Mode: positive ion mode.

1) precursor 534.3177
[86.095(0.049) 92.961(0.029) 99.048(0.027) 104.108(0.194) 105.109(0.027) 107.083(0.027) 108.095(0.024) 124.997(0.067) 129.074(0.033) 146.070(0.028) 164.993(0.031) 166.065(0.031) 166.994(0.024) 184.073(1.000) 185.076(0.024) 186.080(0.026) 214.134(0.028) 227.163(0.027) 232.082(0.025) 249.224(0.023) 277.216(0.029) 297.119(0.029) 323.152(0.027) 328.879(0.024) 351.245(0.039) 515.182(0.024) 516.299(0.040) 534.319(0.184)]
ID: Tentatively the lipid PC 18:2 (C26H48NO8P, [M+H]+). Elutes at 330 s.
Peak formulas, by exact mass: 534.319 = C26H49NO8P+ (precursor); 184.073 = C5H15NO4P+; 104.108 = C5H14NO+

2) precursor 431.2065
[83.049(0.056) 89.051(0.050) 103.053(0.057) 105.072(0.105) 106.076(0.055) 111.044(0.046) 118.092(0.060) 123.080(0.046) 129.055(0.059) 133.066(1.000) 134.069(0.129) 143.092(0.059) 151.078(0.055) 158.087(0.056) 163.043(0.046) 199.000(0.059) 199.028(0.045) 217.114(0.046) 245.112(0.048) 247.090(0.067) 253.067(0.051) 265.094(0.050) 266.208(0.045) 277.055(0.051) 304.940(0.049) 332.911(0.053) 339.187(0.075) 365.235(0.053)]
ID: Tentative composition C24H31O7+. This scan alone may not settle the call. Elutes at 337 s.
Peak formulas, by exact mass: 133.066 = C9H9O+; 129.055 = C6H9O3+; 123.080 = C8H11O+; 111.044 = C6H7O2+; 83.049 = C5H7O+

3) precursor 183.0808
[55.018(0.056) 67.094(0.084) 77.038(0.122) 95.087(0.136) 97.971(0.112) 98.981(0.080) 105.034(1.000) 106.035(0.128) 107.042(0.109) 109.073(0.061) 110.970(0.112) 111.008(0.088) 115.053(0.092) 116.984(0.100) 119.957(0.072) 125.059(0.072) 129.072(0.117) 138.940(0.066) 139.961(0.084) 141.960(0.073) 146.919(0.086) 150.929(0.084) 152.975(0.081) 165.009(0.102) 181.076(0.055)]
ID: Tentatively Benzophenone, O=C(c1ccccc1)c1ccccc1 (C13H10O, [M+H]+). Elutes at 344 s.
Peak formulas, by exact mass: 105.034 = C7H5O+; 77.038 = C6H5+; 55.018 = C3H3O+
Candidates for C13H10O [M+H]+, with the chance of each: 0.58 Benzophenone, O=C(c1ccccc1)c1ccccc1; 0.05 2-(3-phenylpropa-1,2-dienyl)furan, C(=Cc1ccccc1)=Cc1ccco1; 0.37 not listed

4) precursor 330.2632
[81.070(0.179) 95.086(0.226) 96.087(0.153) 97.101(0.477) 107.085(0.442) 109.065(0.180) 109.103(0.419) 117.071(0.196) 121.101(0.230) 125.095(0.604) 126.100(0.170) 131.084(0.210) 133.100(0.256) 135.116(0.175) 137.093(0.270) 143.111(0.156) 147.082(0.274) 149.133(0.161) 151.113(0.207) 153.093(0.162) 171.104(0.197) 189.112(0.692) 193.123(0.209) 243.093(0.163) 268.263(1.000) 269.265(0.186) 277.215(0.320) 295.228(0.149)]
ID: Tentative composition C18H36NO4+. Elutes at 356 s.
Peak formulas, by exact mass: 295.228 = C18H31O3+; 277.215 = C18H29O2+; 268.263 = C17H34NO+; 189.112 = C9H17O4+; 153.093 = C9H13O2+; 151.113 = C10H15O+; 149.133 = C11H17+; 147.082 = C10H11O+; 135.116 = C10H15+; 133.100 = C10H13+; 125.095 = C8H13O+; 121.101 = C9H13+; 117.071 = C9H9+; 109.103 = C8H13+; 109.065 = C7H9O+; 107.085 = C8H11+; 97.101 = C7H13+; 95.086 = C7H11+; 81.070 = C6H9+

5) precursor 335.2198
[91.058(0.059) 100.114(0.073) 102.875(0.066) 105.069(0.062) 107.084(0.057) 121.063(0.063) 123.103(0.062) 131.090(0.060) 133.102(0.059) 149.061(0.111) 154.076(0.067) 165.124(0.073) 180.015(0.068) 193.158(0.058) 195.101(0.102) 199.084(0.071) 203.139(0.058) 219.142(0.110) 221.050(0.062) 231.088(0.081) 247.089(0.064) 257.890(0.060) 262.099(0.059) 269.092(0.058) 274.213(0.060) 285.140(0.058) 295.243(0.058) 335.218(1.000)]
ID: Tentative composition C18H32NaO4+. Another ion of the same compound would help confirm this. Elutes at 357 s.

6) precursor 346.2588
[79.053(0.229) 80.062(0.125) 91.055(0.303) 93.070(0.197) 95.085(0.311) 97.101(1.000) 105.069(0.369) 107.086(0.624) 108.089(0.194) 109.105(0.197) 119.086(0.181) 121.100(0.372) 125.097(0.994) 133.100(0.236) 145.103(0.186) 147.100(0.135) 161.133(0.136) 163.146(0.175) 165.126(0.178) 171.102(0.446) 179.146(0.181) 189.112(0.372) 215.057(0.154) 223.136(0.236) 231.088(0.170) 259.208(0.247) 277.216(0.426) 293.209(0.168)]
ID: Tentative composition C18H36NO5+. Elutes at 371 s.
Peak formulas, by exact mass: 293.209 = C18H29O3+; 189.112 = C9H17O4+; 171.102 = C9H15O3+; 165.126 = C11H17O+; 161.133 = C12H17+; 133.100 = C10H13+; 125.097 = C8H13O+; 121.100 = C9H13+; 119.086 = C9H11+; 107.086 = C8H11+; 105.069 = C8H9+; 97.101 = C7H13+; 95.085 = C7H11+; 93.070 = C7H9+; 91.055 = C7H7+; 79.053 = C6H7+

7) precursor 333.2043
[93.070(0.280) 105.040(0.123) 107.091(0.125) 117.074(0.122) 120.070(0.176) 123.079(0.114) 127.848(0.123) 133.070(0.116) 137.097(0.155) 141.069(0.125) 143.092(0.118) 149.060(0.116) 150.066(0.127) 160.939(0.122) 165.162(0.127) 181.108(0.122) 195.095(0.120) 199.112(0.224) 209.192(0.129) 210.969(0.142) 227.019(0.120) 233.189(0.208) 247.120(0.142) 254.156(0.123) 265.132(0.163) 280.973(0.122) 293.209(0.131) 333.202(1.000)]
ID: Composition C18H30NaO4+; not identified further. Another ion of the same compound would help confirm this. Elutes at 374 s.

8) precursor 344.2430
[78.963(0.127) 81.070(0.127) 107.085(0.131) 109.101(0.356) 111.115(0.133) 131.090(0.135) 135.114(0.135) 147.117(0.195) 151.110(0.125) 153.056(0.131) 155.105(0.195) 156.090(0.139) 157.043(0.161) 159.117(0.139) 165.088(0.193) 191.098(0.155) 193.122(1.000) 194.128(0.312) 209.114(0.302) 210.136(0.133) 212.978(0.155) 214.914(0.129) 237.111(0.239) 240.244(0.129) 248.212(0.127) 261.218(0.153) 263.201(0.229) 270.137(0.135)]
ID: Tentative composition C18H34NO5+. This spectrum alone may not be enough to confirm it. Some main peaks are unassigned, so the spectrum may be mixed. Elutes at 380 s.

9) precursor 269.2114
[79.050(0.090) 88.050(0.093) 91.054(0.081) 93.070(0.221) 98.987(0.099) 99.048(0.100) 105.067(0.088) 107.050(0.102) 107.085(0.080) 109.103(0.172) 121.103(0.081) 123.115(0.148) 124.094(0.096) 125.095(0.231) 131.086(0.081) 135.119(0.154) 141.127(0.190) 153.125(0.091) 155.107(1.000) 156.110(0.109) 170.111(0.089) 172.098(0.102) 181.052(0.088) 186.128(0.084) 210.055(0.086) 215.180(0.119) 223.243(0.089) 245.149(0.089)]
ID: Tentative composition C16H29O3+. Elutes at 389 s.
Peak formulas, by exact mass: 215.180 = C16H23+; 155.107 = C9H15O2+; 141.127 = C9H17O+; 131.086 = C10H11+; 125.095 = C8H13O+; 121.103 = C9H13+; 107.085 = C8H11+; 107.050 = C7H7O+; 93.070 = C7H9+; 91.054 = C7H7+
Candidates for C16H28O3 [M+H]+, with the chance of each: 0.08 (3-methyl-2-oxaspiro[4.5]decan-1-yl) 2,2-dimethylbutanoate, CCC(C)(C)C(=O)OC1OC(C)CC12CCCCC2; 0.06 Trichobisabolin D, CC(=O)OC(C)CCCC(C)C1C=CC(C)(O)CC1; 0.86 not listed

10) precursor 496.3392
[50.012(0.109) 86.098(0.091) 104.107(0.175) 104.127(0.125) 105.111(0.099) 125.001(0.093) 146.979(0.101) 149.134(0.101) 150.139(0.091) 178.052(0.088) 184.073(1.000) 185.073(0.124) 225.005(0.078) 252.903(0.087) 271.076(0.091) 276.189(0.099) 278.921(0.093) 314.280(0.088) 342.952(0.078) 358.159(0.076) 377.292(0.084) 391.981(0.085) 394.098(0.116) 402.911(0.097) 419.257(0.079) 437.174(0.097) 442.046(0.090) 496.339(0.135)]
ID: Tentative composition C24H51NO7P+. Elutes at 394 s.
Peak formulas, by exact mass: 496.339 = C24H51NO7P+ (precursor); 419.257 = C21H40O6P+; 184.073 = C5H15NO4P+; 149.134 = C11H17+; 125.001 = C2H6O4P+; 104.107 = C5H14NO+

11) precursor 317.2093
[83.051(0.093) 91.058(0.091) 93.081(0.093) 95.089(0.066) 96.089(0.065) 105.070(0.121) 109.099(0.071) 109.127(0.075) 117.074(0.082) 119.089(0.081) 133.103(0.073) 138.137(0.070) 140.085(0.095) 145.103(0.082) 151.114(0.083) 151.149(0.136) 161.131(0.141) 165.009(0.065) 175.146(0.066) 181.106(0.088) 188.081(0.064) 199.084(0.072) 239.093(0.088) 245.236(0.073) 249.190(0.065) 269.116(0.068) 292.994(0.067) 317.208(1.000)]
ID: Composition C18H30NaO3+; not identified further. Another ion of the same compound would help confirm this. Elutes at 409 s.

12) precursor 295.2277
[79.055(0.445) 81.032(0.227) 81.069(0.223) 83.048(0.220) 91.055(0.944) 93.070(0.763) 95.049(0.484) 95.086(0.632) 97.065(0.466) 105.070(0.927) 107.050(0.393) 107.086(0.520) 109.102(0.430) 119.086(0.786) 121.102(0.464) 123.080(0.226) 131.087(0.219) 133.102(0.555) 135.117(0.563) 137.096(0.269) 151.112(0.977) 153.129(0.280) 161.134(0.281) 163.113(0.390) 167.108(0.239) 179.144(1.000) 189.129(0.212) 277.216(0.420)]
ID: Ion C18H31O3+, likely [M+H]+ of C18H30O3; structure open. Elutes at 411 s.
Peak formulas, by exact mass: 277.216 = C18H29O2+; 179.144 = C12H19O+; 167.108 = C10H15O2+; 163.113 = C11H15O+; 161.134 = C12H17+; 153.129 = C10H17O+; 151.112 = C10H15O+; 137.096 = C9H13O+; 135.117 = C10H15+; 133.102 = C10H13+; 131.087 = C10H11+; 123.080 = C8H11O+; 121.102 = C9H13+; 119.086 = C9H11+; 109.102 = C8H13+; 107.086 = C8H11+; 107.050 = C7H7O+; 105.070 = C8H9+; 97.065 = C6H9O+; 95.086 = C7H11+; 95.049 = C6H7O+; 93.070 = C7H9+; 91.055 = C7H7+; 83.048 = C5H7O+; 81.069 = C6H9+; 81.032 = C5H5O+; 79.055 = C6H7+

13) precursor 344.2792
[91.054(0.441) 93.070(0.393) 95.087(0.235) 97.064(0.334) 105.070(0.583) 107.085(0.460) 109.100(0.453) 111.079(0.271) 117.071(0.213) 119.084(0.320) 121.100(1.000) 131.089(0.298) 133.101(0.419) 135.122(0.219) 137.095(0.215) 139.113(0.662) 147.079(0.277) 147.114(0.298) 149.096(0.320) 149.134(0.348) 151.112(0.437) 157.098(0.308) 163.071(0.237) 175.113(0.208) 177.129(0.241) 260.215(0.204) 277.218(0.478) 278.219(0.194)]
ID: Tentative composition C19H38NO4+. Elutes at 415 s.
Peak formulas, by exact mass: 277.218 = C18H29O2+; 177.129 = C12H17O+; 175.113 = C12H15O+; 151.112 = C10H15O+; 149.134 = C11H17+; 149.096 = C10H13O+; 147.079 = C10H11O+; 139.113 = C9H15O+; 133.101 = C10H13+; 121.100 = C9H13+; 117.071 = C9H9+; 111.079 = C7H11O+; 109.100 = C8H13+; 107.085 = C8H11+; 105.070 = C8H9+; 97.064 = C6H9O+; 95.087 = C7H11+; 93.070 = C7H9+; 91.054 = C7H7+

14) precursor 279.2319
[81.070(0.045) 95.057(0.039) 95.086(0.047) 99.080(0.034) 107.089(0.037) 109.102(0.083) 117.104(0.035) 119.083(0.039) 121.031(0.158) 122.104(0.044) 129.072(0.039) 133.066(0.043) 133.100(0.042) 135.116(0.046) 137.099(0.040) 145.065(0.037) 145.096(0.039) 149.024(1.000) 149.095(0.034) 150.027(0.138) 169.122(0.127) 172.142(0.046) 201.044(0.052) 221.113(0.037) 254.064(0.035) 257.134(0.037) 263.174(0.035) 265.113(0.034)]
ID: Tentative composition C18H31O2+. This scan alone may not settle the call. Some main peaks are unassigned, so the spectrum may be mixed. Elutes at 428 s.

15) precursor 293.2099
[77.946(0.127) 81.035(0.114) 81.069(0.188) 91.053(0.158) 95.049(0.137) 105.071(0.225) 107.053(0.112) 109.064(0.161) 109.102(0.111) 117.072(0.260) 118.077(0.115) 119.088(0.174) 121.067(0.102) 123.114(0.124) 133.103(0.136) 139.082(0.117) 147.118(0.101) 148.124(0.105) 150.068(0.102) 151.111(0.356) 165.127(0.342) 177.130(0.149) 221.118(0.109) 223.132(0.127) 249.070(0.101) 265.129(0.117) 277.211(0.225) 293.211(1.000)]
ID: Tentative composition C18H29O3+. This scan alone may not settle the call. Elutes at 429 s.

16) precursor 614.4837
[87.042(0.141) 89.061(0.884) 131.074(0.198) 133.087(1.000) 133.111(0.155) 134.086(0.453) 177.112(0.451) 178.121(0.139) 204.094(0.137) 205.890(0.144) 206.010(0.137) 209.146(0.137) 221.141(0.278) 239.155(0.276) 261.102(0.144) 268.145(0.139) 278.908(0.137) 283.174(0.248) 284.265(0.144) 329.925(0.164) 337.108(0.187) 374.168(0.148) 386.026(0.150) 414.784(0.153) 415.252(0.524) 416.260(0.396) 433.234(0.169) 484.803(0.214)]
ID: Tentative composition C31H68NO10+. Elutes at 454 s.

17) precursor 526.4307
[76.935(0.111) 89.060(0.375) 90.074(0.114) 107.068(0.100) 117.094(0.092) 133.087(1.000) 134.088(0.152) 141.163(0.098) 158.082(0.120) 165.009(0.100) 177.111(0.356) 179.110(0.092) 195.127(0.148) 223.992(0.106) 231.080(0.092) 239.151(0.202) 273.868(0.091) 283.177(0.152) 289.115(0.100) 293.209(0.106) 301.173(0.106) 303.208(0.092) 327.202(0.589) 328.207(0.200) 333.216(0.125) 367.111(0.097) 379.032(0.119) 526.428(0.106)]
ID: Ion C27H60NO8+, likely [M+NH4]+ of C27H56O8; structure open. This scan alone may not settle the call. Elutes at 457 s.
Peak formulas, by exact mass: 526.428 = C27H60NO8+ (precursor); 327.202 = C14H31O8+; 283.177 = C12H27O7+; 239.151 = C10H23O6+; 158.082 = C7H12NO3+; 141.163 = C10H21+
Candidates for C27H56O8 [M+NH4]+, with the chance of each: 0.15 CCCCCCCCCCCCCOCCOCCOCCOCCOCCOCCOCCO; 0.08 CCCCCCCCCCCC(C)OCCOCCOCCOCCOCCOCCOCCO (in silico); 0.77 not listed

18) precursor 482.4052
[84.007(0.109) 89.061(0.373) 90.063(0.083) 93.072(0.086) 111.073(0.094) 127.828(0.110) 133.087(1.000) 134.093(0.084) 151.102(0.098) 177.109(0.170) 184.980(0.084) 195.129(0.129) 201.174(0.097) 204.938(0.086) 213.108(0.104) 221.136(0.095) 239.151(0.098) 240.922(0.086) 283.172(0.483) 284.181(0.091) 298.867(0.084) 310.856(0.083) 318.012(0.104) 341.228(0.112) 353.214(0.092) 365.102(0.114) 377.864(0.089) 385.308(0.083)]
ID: Tentative composition C25H56NO7+. This spectrum alone may not be enough to confirm it. Elutes at 459 s.
Peak formulas, by exact mass: 239.151 = C10H23O6+
Candidates for C25H52O7 [M+NH4]+, with the chance of each: 0.16 CCCCCCCCCCCCCOCCOCCOCCOCCOCCOCCO; 0.03 CCCCCCCCCCCC(C)OCCOCCOCCOCCOCCOCCO (in silico); 0.81 not listed

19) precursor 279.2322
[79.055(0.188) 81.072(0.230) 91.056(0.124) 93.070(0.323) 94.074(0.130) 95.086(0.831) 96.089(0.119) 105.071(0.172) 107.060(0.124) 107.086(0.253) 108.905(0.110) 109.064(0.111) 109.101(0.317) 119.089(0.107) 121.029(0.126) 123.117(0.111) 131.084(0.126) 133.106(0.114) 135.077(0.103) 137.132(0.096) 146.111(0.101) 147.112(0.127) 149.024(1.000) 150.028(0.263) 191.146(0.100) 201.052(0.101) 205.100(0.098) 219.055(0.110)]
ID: Composition C18H31O2+; not identified further. Some main peaks are unassigned, so the spectrum may be mixed. Elutes at 469 s.

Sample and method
Source: Homo sapiens
Mass spectrometer: maXis
Material: breast milk
Method: RPLC positive mode, maXis impact HD
Study: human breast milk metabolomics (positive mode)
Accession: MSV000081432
